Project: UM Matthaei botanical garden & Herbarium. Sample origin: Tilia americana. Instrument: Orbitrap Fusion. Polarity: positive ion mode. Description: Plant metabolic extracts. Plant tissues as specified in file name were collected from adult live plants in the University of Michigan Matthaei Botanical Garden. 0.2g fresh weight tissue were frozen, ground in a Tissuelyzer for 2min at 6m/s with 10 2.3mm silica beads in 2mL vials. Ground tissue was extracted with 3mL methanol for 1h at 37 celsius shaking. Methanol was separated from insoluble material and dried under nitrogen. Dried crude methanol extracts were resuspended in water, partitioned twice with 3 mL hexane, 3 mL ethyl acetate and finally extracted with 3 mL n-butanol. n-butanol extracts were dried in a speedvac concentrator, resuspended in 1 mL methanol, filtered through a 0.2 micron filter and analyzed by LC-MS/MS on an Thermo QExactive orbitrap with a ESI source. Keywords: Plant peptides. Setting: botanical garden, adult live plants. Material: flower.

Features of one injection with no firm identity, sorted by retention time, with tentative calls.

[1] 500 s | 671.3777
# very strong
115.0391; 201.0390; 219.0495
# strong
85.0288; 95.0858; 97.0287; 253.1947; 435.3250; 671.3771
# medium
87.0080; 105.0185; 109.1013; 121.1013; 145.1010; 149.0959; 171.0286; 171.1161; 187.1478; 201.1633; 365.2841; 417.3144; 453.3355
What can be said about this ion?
Tentative formulas, best first: C38H55O10+ (score 0.50, explains 100%). Small ions: 171.1161 C13H15+, 145.1010 C11H13+, 121.1013 C9H13+, 115.0391 C5H7O3+, 109.1013 C8H13+, 105.0185 C3H5O4+, 97.0287 C5H5O2+, 95.0858 C7H11+, 87.0080 C3H3O3+, 85.0288 C4H5O2+.

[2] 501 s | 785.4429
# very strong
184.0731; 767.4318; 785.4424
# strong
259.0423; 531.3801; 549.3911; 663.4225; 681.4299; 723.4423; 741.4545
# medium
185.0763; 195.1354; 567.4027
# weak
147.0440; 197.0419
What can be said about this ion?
Neutral losses: H2O to 767.4318, CO2 to 741.4545.

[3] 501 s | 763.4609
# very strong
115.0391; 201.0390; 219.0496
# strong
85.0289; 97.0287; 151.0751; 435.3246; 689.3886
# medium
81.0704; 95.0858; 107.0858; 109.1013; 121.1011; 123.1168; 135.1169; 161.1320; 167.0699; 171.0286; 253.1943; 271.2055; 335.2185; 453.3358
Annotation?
Best ion formula, uncertain: C42H67O12+. Confidence 0.57.
Assigned peaks: m/z 81.0704 C6H9+; m/z 85.0289 C4H5O2+; m/z 95.0858 C7H11+; m/z 97.0287 C5H5O2+; m/z 107.0858 C8H11+; m/z 109.1013 C8H13+; m/z 115.0391 C5H7O3+; m/z 121.1011 C9H13+; m/z 123.1168 C9H15+; m/z 135.1169 C10H15+; m/z 151.0751 C9H11O2+; m/z 161.1320 C12H17+; m/z 167.0699 C9H11O3+; m/z 171.0286 C7H7O5+; m/z 201.0390 C8H9O6+; m/z 219.0496 C8H11O7+; m/z 253.1943 C19H25+; m/z 271.2055 C19H27O+; m/z 435.3246 C30H43O2+; m/z 453.3358 C30H45O3+; m/z 689.3886 C38H57O11+ (C4H10O lost)

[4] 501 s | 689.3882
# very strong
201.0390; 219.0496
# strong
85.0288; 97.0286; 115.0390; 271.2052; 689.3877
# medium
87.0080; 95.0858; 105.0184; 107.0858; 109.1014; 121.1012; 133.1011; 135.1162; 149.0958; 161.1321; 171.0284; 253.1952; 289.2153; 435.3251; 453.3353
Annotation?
Best ion formula, uncertain: C38H57O11+. Confidence 0.51.
Assigned peaks: m/z 85.0288 C4H5O2+; m/z 87.0080 C3H3O3+; m/z 95.0858 C7H11+; m/z 97.0286 C5H5O2+; m/z 105.0184 C3H5O4+; m/z 107.0858 C8H11+; m/z 109.1014 C8H13+; m/z 115.0390 C5H7O3+; m/z 121.1012 C9H13+; m/z 133.1011 C10H13+; m/z 135.1162 C10H15+; m/z 149.0958 C10H13O+; m/z 161.1321 C12H17+; m/z 171.0284 C7H7O5+; m/z 201.0390 C8H9O6+; m/z 219.0496 C8H11O7+; m/z 253.1952 C19H25+; m/z 271.2052 C19H27O+; m/z 289.2153 C19H29O2+; m/z 435.3251 C30H43O2+; m/z 453.3353 C30H45O3+; m/z 689.3877 C38H57O11+ (precursor)

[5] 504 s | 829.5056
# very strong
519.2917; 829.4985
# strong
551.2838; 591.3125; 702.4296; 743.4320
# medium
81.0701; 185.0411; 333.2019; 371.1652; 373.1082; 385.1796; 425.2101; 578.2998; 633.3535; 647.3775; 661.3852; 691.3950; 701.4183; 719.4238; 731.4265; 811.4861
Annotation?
Small ions: 81.0701 C6H9+.

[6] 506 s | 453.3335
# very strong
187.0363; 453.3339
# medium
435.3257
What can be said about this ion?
Best ion formula, uncertain: C28H46NaO3+. Confidence 0.68.
Possible structures for C28H46O3 [M+Na]+ (probability): 18% Cc1cc(O)c(C=O)c2c1OC(C)(CCCC(C)CCCC(C)CCCC(C)C)CC2; 10% CC1=C(C)C2=C(CCC(C)(CCCC(C)CCCC(C)CCCC(C)C)O2)C(=O)C1=O; 7% Cc1c(O)cc2c(c1C=O)OC(C)(CCCC(C)CCCC(C)CCCC(C)C)CC2; 6% CC(=CCC1=C(O)C(C)=C(C)C(=O)C1=O)CCCC(C)CCCC(C)CCCC(C)C; 5% CC(=O)c1c(O)ccc2c1OC(C)(CCCC(C)CCCC(C)CCCC(C)C)CC2; 54% not listed
Assigned peaks: m/z 187.0363 C9H8NaO3+; m/z 435.3257 C28H44NaO2+ (H2O lost); m/z 453.3339 C28H46NaO3+ (precursor)

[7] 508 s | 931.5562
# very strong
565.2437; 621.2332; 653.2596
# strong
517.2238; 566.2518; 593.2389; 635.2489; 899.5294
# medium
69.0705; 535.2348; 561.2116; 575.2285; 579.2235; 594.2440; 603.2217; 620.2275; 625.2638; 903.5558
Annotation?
Best ion formula, uncertain: C56H75N4O8+. Confidence 0.54.
Possible structures for C56H74N4O8 [M+H]+ (probability): 16% C=CC1=C(C)C2=NC1=CC1=NC(=C(CC)C1=CO)C=C1N=C3C(=C1C)C(=O)OC(OC)(C(=O)OC)C3=C1NC(=C2)C(C)C1CCC(=O)OCC=C(C)CCCC(C)CCCC(C)CCCC(C)C; 13% C=CC1=C(C)C2=NC1=CC1=NC(=C(CC)C1=CO)C=C1N=C(C(C(=O)OC)=C1C)C(C(=O)C(=O)OC)=C1NC(=C2)C(C)C1CCC(=O)OCC=C(C)CCCC(C)CCCC(C)CCCC(C)C; 71% not listed
Assigned peaks: m/z 69.0705 C5H9+; m/z 565.2437 C33H33N4O5+; m/z 575.2285 C34H31N4O5+; m/z 579.2235 C33H31N4O6+; m/z 593.2389 C34H33N4O6+; m/z 603.2217 C35H31N4O6+; m/z 620.2275 C37H34NO8+; m/z 621.2332 C35H33N4O7+; m/z 625.2638 C35H37N4O7+; m/z 635.2489 C36H35N4O7+; m/z 653.2596 C36H37N4O8+; m/z 899.5294 C55H71N4O7+ (CH4O lost)

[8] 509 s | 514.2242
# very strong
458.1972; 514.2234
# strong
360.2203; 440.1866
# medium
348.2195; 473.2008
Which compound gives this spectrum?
Tentative formulas, best first: C26H37NNaO6S+ (score 0.20, explains 87%).

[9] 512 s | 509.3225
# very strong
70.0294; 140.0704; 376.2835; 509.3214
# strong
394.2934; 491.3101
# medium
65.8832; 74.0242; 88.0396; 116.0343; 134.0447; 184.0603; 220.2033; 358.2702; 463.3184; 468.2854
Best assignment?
C27H45N2O7+; most likely C27H44N2O7 as [M+H]+. No structure assigned. Likely class: Carboxylic acids and derivatives. Confidence 0.77.
Assigned peaks: m/z 70.0294 C3H4NO+; m/z 74.0242 C2H4NO2+; m/z 88.0396 C3H6NO2+; m/z 116.0343 C4H6NO3+; m/z 134.0447 C4H8NO4+; m/z 140.0704 C7H10NO2+; m/z 184.0603 C8H10NO4+; m/z 376.2835 C23H38NO3+; m/z 463.3184 C26H43N2O5+ (CH2O2 lost); m/z 491.3101 C27H43N2O6+ (H2O lost); m/z 509.3214 C27H45N2O7+ (precursor)
